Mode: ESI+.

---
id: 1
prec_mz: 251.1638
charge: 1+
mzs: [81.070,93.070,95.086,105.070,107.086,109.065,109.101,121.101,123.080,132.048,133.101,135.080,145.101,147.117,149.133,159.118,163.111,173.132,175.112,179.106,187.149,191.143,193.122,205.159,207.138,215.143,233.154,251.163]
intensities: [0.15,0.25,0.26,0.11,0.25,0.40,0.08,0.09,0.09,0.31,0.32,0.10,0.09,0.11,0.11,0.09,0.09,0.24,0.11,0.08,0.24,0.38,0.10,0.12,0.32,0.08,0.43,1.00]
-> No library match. No formula scored well. Precursor loses H2O to 233.154, CH2O2 to 205.159, C2H4O2 to 191.143, CH2O2 + H2O to 187.149. Fragments with one fitting formula: 133.101 C10H13+, 109.065 C7H9O+, 107.086 C8H11+, 95.086 C7H11+, 93.070 C7H9+. Retention 2.4 min.

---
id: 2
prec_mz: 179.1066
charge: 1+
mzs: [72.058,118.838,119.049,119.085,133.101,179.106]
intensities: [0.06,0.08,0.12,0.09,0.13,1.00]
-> C11H15O2+; most likely C11H14O2 as [M+H]+. No structure assigned. Retention 2.4 min.
Ranked candidates for C11H14O2 [M+H]+: 1-Phenylpropyl acetate, CCC(OC(C)=O)c1ccccc1, p=0.06; 6-methyl-11-oxatricyclo[4.3.2.01,5]undec-8-en-10-one, CC12CC=CC3(CCCC13)C(=O)O2, p=0.05; not listed, p=0.89

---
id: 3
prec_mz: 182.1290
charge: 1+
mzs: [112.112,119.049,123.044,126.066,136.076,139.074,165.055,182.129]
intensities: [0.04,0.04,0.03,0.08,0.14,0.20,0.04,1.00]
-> Ion formula probably C9H16N3O+. Retention 2.4 min.

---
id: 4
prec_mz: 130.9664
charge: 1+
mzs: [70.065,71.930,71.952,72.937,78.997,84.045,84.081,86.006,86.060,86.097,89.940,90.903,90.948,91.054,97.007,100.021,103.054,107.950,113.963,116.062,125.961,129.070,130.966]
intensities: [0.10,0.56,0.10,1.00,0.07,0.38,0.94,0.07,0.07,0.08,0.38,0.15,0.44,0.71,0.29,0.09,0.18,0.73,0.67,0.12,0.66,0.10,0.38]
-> Likely inorganic or metal-containing ion. Retention 2.4 min.

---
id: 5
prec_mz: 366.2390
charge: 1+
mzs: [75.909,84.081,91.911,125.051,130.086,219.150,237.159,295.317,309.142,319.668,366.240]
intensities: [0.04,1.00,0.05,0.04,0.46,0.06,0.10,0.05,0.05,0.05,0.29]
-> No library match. Tentative formulas, best first: C19H32N3O4+ 0.12. Fragments with one fitting formula: 130.086 C6H12NO2+, 84.081 C5H10N+. Retention 2.4 min.

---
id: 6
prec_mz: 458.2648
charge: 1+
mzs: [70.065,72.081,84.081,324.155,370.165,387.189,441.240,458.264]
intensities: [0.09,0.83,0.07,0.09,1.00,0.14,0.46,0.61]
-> C25H36N3O5+; most likely C25H35N3O5 as [M+H]+. No structure assigned. This scan alone may not settle the call. Retention 2.5 min.
Ranked candidates for C25H35N3O5 [M+H]+: NCCCCN(CCCNC(=O)CCc1ccc(O)cc1)C(=O)CCc1ccc(O)c(O)c1 (in silico), p=0.07; NCCCCN(CCCNC(=O)CCc1ccc(O)c(O)c1)C(=O)CCc1ccc(O)cc1 (in silico), p=0.04; not listed, p=0.89

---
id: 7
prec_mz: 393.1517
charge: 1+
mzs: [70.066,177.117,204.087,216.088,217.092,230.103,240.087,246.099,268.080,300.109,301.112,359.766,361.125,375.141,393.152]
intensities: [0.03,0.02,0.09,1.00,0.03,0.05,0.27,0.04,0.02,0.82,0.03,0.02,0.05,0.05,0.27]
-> [M+H]+ of C16H20N6O6; best candidate, uncertain: COC(=O)NC(C(=O)OC)C(O)Cc1c(C)nc2n(C)c3nc[nH]c3c(=O)n12. Retention 2.5 min.
Ranked candidates for C16H20N6O6 [M+H]+: COC(=O)NC(C(=O)OC)C(O)Cc1c(C)nc2n(C)c3nc[nH]c3c(=O)n12, p=0.67; COC(=O)NC(CC(O)c1c(C)nc2n(C)c3nc[nH]c3c(=O)n12)C(=O)OC (in silico), p=0.03; not listed, p=0.30

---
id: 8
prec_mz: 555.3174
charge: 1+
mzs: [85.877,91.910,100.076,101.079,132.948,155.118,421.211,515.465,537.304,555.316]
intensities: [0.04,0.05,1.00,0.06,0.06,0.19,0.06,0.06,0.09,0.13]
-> C30H43N4O6+; most likely C30H42N4O6 as [M+H]+. No structure assigned. This scan alone may not settle the call. Retention 2.5 min.

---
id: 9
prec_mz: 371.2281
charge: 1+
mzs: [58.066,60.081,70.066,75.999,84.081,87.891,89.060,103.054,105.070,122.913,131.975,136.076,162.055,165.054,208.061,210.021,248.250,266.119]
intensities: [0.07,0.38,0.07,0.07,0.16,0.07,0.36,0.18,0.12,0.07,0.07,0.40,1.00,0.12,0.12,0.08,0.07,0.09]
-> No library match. No formula scored well. Fragments with one fitting formula: 136.076 C8H10NO+, 103.054 C8H7+, 89.060 C4H9O2+, 84.081 C5H10N+, 60.081 C3H10N+. Retention 2.5 min.

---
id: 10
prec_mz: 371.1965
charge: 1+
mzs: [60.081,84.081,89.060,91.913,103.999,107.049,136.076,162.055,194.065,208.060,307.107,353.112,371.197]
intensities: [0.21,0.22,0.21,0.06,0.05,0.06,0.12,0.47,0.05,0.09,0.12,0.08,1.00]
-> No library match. Tentative formulas, best first: C21H27N2O4+ 0.79. If right, neutral C21H26N2O4, [M+H]+. Fragments with one fitting formula: 136.076 C8H10NO+, 107.049 C7H7O+, 89.060 C4H9O2+, 84.081 C5H10N+, 60.081 C3H10N+. Retention 2.5 min.

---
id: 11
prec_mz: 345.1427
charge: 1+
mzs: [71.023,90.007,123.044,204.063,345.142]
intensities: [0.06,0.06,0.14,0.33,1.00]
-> Ion formula probably C16H22N2NaO5+. This scan alone may not settle the call. Retention 2.5 min.

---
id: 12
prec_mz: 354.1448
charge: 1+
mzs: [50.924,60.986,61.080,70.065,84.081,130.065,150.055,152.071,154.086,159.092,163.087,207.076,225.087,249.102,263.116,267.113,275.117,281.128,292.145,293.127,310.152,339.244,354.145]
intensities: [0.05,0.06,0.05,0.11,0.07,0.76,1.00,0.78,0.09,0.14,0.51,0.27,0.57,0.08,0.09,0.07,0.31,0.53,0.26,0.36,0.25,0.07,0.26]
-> C19H20N3O4+; most likely C19H19N3O4 as [M+H]+. No structure assigned. Retention 2.6 min.
Ranked candidates for C19H19N3O4 [M+H]+: Cc1ncc(CO)c(C2NC(C(=O)O)Cc3c2[nH]c2ccccc32)c1O, p=0.46; Cc1ncc(CO)c(C=NC(Cc2c[nH]c3ccccc23)C(=O)O)c1O, p=0.09; O=C(O)C1=CC(=CC=NC(Cc2c[nH]c3ccccc23)C(=O)O)CCN1, p=0.03; not listed, p=0.42

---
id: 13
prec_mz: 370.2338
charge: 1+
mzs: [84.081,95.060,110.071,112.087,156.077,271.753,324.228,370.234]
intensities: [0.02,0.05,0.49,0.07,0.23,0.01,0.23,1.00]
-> Ion formula probably C18H32N3O5+. Class: Carboxylic acids and derivatives. Retention 2.6 min.

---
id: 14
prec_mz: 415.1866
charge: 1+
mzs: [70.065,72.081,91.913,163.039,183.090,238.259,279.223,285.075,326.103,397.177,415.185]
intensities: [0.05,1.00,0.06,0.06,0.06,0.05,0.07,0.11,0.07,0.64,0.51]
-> [M+H]+ of C22H26N2O6; a weak lead is CC(=O)c1c(O)c(C)c(O)c2c1OC1=CC(=O)C(=C(C)NCCCCN)C(=O)C12C or something close to it. Retention 2.6 min.
Ranked candidates for C22H26N2O6 [M+H]+: CC(=O)c1c(O)c(C)c(O)c2c1OC1=CC(=O)C(=C(C)NCCCCN)C(=O)C12C, p=0.28; not listed, p=0.72

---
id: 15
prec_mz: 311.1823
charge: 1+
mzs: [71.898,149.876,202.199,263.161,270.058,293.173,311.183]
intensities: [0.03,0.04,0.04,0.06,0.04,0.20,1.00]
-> Ion formula probably C15H28NaO5+. Retention 2.6 min.

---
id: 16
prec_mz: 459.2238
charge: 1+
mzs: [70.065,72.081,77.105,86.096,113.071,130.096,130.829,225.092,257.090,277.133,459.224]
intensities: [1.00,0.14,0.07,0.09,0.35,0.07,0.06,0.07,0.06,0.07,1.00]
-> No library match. Tentative formulas, best first: C23H31N4O6+ 0.13. Fragments with one fitting formula: 113.071 C5H9N2O+, 86.096 C5H12N+, 72.081 C4H10N+, 70.065 C4H8N+. Retention 2.7 min.

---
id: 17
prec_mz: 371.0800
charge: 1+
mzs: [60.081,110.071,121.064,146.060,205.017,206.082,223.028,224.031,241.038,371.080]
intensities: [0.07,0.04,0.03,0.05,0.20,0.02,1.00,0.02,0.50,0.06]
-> Likely metal adduct ion. Retention 2.7 min.

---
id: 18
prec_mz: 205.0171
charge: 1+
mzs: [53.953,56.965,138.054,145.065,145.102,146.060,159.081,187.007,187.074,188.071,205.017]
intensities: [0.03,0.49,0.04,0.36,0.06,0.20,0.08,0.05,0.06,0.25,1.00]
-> Likely calcium adduct ion: CaC6H12NO2Cl+. Retention 2.7 min.

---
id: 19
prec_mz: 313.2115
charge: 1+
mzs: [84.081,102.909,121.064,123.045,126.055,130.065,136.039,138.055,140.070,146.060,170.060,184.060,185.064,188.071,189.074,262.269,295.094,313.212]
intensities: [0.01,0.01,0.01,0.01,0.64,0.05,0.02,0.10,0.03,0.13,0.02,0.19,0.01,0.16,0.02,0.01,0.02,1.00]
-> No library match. Tentative formulas, best first: C16H29N2O4+ 0.82. If right, neutral C16H28N2O4, [M+H]+. Fragments with one fitting formula: 138.055 C7H8NO2+, 126.055 C6H8NO2+. Retention 2.7 min.

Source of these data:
Organism or sample type: Mus musculus
Mass spectrometer: Q Exactive
Study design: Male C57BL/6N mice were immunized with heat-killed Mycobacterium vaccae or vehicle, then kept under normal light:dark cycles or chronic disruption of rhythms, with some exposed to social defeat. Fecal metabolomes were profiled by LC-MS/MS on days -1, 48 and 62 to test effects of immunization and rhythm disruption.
Run details: treatment: vehicle (borate-buffered saline); method: C18 reverse phase, positive mode, Q Exactive; social defeat: SHC; time: day 48; strain: C57BL/6N; setting: chronic disruption of rhythms; latitude and longitude as deposited: 40.10 N, 107.25 W; material: feces
Project: ONR Primary - Stool
